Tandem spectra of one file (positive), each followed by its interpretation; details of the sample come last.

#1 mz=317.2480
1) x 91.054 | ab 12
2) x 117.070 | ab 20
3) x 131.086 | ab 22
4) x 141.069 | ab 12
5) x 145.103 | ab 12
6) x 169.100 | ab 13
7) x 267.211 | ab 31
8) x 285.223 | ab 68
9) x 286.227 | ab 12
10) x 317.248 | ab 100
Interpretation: C21H33O2+; most likely C21H32O2 as [M+H]+. No structure assigned. Likely class: Fatty Acyls. Estimated probability 0.75. Elutes at 523 s.
Annotated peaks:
  91.054: C7H7+
  117.070: C9H9+
  131.086: C10H11+
  141.069: C11H9+
  267.211: C20H27+
  285.223: C20H29O+
  317.248: C21H33O2+ (precursor)

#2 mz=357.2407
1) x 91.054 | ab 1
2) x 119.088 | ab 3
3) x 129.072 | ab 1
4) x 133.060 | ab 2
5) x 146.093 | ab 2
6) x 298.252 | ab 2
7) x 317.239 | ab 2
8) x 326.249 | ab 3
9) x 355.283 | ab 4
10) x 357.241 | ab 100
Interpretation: Ion formula probably C21H34NaO3+. A better scan would help confirm this. Elutes at 524 s.

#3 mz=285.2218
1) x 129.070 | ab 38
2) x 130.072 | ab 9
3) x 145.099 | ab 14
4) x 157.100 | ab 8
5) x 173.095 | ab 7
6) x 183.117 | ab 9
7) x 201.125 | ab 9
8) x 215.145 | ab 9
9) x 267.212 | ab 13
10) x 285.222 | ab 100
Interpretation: Ion formula C20H29O+; adduct and structure open. Elutes at 524 s.

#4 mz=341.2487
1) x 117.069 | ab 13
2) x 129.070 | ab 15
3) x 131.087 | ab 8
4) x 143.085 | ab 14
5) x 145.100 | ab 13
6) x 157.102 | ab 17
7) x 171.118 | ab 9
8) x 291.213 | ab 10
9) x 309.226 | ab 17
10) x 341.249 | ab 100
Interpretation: Ion formula C23H33O2+; adduct and structure open. Elutes at 526 s.

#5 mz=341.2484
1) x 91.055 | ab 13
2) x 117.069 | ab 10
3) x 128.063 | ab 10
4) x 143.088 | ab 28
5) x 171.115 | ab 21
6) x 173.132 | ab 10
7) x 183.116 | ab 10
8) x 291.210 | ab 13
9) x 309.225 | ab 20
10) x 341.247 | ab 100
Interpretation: Ion formula C23H33O2+; adduct and structure open. A better scan would help confirm this. Elutes at 528 s.

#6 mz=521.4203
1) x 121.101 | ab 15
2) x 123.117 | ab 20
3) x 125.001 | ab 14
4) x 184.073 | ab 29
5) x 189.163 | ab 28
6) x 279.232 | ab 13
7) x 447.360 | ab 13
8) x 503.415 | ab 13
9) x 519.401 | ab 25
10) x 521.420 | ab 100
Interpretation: By mass alone: 123.117 C9H15+, 121.101 C9H13+. Formula: undetermined. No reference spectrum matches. Elutes at 531 s.

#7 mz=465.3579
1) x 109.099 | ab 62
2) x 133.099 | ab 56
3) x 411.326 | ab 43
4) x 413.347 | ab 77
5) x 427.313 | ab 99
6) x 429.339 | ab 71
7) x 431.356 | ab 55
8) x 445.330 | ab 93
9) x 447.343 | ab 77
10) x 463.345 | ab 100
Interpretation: Mass differences fit 3 H2O to 411.326. Formula: undetermined. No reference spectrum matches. Elutes at 531 s.

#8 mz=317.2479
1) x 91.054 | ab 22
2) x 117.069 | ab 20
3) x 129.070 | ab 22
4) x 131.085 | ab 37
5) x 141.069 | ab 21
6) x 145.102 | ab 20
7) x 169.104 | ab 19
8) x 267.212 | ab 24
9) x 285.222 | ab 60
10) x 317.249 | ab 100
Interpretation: C21H33O2+; most likely C21H32O2 as [M+H]+. No structure assigned. Likely class: Fatty Acyls. Estimated probability 0.75. Elutes at 533 s.
Annotated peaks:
  91.054: C7H7+
  117.069: C9H9+
  129.070: C10H9+
  131.085: C10H11+
  141.069: C11H9+
  145.102: C11H13+
  267.212: C20H27+
  285.222: C20H29O+
  317.249: C21H33O2+ (precursor)

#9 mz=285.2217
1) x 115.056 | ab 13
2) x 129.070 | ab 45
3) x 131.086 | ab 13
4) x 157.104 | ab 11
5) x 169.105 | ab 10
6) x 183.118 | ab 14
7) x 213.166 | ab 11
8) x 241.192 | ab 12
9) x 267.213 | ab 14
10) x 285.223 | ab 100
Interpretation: Ion formula C20H29O+; adduct and structure open. Elutes at 533 s.

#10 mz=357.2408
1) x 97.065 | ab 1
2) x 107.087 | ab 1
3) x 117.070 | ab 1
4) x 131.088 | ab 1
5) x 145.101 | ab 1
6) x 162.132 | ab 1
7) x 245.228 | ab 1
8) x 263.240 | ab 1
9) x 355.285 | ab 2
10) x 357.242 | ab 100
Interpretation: Ion formula C21H32F3O+; adduct and structure open. A better scan would help confirm this. Elutes at 534 s.

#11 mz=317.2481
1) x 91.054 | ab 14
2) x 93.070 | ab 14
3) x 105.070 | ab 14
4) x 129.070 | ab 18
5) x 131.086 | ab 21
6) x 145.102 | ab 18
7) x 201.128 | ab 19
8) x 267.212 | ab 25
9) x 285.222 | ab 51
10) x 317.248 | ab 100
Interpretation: C21H33O2+; most likely C21H32O2 as [M+H]+. No structure assigned. Likely class: Fatty Acyls. Estimated probability 0.75. Elutes at 534 s.
Annotated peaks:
  91.054: C7H7+
  93.070: C7H9+
  105.070: C8H9+
  129.070: C10H9+
  131.086: C10H11+
  145.102: C11H13+
  201.128: C14H17O+
  267.212: C20H27+
  285.222: C20H29O+
  317.248: C21H33O2+ (precursor)

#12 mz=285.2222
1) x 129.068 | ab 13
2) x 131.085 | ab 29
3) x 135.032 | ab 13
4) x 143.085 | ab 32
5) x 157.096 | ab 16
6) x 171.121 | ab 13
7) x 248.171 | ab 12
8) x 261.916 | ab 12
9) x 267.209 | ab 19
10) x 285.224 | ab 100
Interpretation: By mass alone: 143.085 C11H11+, 131.085 C10H11+. Formula: undetermined. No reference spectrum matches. Elutes at 534 s.

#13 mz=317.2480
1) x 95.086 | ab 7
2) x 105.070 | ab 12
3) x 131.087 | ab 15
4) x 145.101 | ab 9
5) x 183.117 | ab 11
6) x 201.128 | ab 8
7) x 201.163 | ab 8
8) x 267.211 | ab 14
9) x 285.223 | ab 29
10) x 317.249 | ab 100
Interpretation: C21H33O2+; most likely C21H32O2 as [M+H]+. No structure assigned. Estimated probability 0.75. Elutes at 535 s.
Annotated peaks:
  95.086: C7H11+
  105.070: C8H9+
  131.087: C10H11+
  145.101: C11H13+
  201.128: C14H17O+
  267.211: C20H27+
  285.223: C20H29O+
  317.249: C21H33O2+ (precursor)

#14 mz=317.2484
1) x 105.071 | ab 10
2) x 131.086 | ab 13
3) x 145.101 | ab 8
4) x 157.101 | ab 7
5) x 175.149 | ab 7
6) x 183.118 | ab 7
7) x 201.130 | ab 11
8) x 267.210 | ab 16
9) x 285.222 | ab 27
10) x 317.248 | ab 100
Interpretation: C21H33O2+; most likely C21H32O2 as [M+H]+. No structure assigned. Likely class: Fatty Acyls. Estimated probability 0.76. Elutes at 536 s.
Annotated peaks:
  105.071: C8H9+
  131.086: C10H11+
  145.101: C11H13+
  157.101: C12H13+
  175.149: C13H19+
  267.210: C20H27+
  285.222: C20H29O+
  317.248: C21H33O2+ (precursor)

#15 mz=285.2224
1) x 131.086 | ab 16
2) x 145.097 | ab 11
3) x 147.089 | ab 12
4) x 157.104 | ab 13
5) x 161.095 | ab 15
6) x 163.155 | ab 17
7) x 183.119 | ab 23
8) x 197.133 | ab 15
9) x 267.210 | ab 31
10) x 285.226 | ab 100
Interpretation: By mass alone: 163.155 C6H19N4O+, 131.086 C10H11+. Formula: undetermined. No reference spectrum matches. Elutes at 536 s.

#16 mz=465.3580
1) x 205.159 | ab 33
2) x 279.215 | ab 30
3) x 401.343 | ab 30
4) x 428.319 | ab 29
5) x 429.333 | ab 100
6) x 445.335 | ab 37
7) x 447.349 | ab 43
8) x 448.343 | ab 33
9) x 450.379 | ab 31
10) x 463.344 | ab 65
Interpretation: Ion formula probably C28H49O5+. Much of the strong signal is not assigned to this ion. Elutes at 536 s.

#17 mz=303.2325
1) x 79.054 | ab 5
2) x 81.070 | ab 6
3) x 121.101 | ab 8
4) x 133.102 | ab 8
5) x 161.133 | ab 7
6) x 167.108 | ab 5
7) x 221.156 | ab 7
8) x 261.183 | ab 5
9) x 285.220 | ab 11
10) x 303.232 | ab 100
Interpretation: Ion formula C20H31O2+; adduct and structure open. Elutes at 537 s.

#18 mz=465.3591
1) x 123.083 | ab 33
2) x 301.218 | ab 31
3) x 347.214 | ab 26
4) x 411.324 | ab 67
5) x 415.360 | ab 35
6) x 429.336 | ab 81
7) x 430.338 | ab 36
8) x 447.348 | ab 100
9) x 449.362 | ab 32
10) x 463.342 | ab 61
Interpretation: Ion formula probably C28H49O5+. Elutes at 537 s.

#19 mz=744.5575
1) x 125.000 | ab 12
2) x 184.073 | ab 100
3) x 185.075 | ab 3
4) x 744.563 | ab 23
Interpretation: Ion formula C41H79NO8P+; adduct and structure open. Likely class: Glycerophospholipids. A better scan would help confirm this. Estimated probability 0.98. Elutes at 538 s.
Annotated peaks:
  125.000: C2H6O4P+
  184.073: C5H15NO4P+
  744.563: C41H79NO8P+ (precursor)

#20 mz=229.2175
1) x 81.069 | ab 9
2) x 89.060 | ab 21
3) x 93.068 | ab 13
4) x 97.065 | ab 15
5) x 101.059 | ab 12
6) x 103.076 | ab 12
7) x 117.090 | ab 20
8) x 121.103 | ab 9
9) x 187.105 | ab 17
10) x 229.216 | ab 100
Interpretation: C14H29O2+; most likely C14H28O2 as [M+H]+. No structure assigned. Elutes at 539 s.

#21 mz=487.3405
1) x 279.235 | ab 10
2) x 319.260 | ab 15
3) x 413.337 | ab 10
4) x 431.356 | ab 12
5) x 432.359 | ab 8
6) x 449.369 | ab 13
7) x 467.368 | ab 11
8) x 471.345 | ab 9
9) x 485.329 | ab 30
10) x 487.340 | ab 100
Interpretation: Ion formula probably C30H47O5+. A better scan would help confirm this. Elutes at 539 s.

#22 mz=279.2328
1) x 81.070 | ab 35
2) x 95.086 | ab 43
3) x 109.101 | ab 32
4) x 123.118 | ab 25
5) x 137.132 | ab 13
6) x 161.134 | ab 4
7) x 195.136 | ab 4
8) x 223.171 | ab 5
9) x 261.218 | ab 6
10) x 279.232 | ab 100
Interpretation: Probably FA 18:3, C18H30O2, as [M+H]+. Estimated probability 0.81. Elutes at 539 s.
Annotated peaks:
  81.070: C6H9+
  95.086: C7H11+
  109.101: C8H13+
  123.118: C9H15+
  137.132: C10H17+
  161.134: C12H17+
  223.171: C14H23O2+
  279.232: C18H31O2+ (precursor)

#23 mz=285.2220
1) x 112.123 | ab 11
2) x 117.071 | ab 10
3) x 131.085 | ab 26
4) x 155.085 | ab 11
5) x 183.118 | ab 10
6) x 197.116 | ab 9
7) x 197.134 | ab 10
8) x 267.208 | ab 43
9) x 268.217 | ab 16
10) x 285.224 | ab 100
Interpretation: By mass alone: 155.085 C12H11+, 131.085 C10H11+, 117.071 C9H9+. Formula: undetermined. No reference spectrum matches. Elutes at 540 s.

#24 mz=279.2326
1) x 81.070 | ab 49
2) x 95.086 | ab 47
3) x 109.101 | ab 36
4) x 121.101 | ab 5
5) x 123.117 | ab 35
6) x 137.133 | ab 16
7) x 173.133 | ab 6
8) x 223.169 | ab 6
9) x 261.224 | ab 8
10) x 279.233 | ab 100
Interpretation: Probably FA 18:3, C18H30O2, as [M+H]+. Estimated probability 0.82. Elutes at 540 s.
Annotated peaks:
  81.070: C6H9+
  95.086: C7H11+
  109.101: C8H13+
  121.101: C9H13+
  123.117: C9H15+
  137.133: C10H17+
  223.169: C14H23O2+
  279.233: C18H31O2+ (precursor)

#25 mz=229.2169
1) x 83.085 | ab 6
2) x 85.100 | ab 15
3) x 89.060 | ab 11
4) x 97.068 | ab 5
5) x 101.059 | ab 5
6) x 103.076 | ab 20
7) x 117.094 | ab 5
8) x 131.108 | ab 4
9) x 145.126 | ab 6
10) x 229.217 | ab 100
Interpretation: Ion formula C14H29O2+; adduct and structure open. A better scan would help confirm this. Elutes at 541 s.

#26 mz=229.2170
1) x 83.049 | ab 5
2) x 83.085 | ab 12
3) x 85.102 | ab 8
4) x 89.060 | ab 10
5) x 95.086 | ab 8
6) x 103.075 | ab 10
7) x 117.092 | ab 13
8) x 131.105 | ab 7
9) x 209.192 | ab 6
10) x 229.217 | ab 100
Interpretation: C14H29O2+; most likely C14H28O2 as [M+H]+. No structure assigned. Estimated probability 0.94. Elutes at 542 s.
Annotated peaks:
  83.049: C5H7O+
  83.085: C6H11+
  85.102: C6H13+
  95.086: C7H11+
  103.075: C5H11O2+
  117.092: C6H13O2+
  229.217: C14H29O2+ (precursor)

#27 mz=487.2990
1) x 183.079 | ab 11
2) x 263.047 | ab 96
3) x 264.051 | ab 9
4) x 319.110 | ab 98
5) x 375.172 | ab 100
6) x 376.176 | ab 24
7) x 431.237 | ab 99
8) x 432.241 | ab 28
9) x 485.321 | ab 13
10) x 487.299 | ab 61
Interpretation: Tentatively CC(C)(C)c1cc2c(c(C(C)(C)C)c1)OP(=O)(O)Oc1c(cc(C(C)(C)C)cc1C(C)(C)C)C2 (C29H43O4P, [M+H]+). Likely class: Organic phosphoric acids and derivatives. Estimated probability 0.55. Elutes at 543 s.
Annotated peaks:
  183.079: C6H16O4P+
  263.047: C13H12O4P+
  319.110: C17H20O4P+
  375.172: C21H28O4P+
  431.237: C25H36O4P+
  487.299: C29H44O4P+ (precursor)
Chance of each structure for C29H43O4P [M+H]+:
  CC(C)(C)c1cc2c(c(C(C)(C)C)c1)OP(=O)(O)Oc1c(cc(C(C)(C)C)cc1C(C)(C)C)C2: 55%
  COP1(=O)Oc2c(cc(C(C)(C)C)cc2C(C)(C)C)-c2cc(C(C)(C)C)cc(C(C)(C)C)c2O1: 3%
  CC(C)(C)c1cc(C(C)(C)C)c2cc1Cc1cc(c(C(C)(C)C)cc1C(C)(C)C)OP(=O)(O)O2: 3%
  not listed: 39%

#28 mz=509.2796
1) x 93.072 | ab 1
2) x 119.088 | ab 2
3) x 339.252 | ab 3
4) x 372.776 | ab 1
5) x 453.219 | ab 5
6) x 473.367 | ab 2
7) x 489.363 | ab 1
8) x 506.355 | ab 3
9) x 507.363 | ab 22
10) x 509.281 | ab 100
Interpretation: Ion formula probably C29H43NaO4P+. Another ion of the same compound would help confirm this. Elutes at 544 s.

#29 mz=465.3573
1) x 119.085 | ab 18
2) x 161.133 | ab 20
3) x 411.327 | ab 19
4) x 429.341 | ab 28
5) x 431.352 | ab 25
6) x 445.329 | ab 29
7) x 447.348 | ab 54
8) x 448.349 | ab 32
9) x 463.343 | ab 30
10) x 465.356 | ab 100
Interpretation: Ion formula C28H49O5+; adduct and structure open. Elutes at 544 s.

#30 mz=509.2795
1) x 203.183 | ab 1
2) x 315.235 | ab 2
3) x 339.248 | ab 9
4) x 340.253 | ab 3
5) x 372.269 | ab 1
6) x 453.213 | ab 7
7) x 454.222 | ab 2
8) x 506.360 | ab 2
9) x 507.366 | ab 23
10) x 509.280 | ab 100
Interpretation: Ion formula probably C29H43NaO4P+. Another ion of the same compound would help confirm this. Elutes at 545 s.

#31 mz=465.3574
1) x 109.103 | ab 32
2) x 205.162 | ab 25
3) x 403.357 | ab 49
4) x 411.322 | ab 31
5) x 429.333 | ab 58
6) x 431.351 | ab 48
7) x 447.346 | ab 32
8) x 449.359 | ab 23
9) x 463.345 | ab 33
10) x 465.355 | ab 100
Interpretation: Mass differences fit H2O to 447.346. Formula: undetermined. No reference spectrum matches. Elutes at 545 s.

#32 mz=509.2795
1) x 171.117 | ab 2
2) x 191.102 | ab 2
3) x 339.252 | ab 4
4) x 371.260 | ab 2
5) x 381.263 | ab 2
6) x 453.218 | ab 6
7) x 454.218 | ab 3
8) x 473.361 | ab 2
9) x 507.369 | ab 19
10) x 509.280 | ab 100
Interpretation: Ion formula probably C29H43NaO4P+. Another ion of the same compound would help confirm this. Elutes at 546 s.

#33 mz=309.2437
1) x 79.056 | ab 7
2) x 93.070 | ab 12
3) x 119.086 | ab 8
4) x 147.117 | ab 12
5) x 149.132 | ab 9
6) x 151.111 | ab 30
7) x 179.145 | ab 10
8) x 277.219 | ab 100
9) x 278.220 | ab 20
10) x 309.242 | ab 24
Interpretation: Ion formula probably C19H33O3+. Elutes at 546 s.

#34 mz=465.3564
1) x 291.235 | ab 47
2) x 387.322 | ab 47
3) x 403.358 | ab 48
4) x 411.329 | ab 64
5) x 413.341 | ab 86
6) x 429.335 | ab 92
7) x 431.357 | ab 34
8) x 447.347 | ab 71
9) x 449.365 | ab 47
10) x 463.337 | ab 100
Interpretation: Mass differences fit H2O to 447.347, 2 H2O to 429.335. Formula: undetermined. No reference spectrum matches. Elutes at 546 s.

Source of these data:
Organism or sample type: Homo sapiens
MS platform: maXis 4G
Preparation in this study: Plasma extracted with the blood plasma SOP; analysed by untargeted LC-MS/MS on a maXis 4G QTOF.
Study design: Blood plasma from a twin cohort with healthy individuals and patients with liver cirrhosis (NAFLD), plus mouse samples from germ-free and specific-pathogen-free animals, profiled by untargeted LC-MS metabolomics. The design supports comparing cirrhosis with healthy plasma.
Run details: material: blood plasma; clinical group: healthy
Dataset: Nobel twin study blood plasma
MassIVE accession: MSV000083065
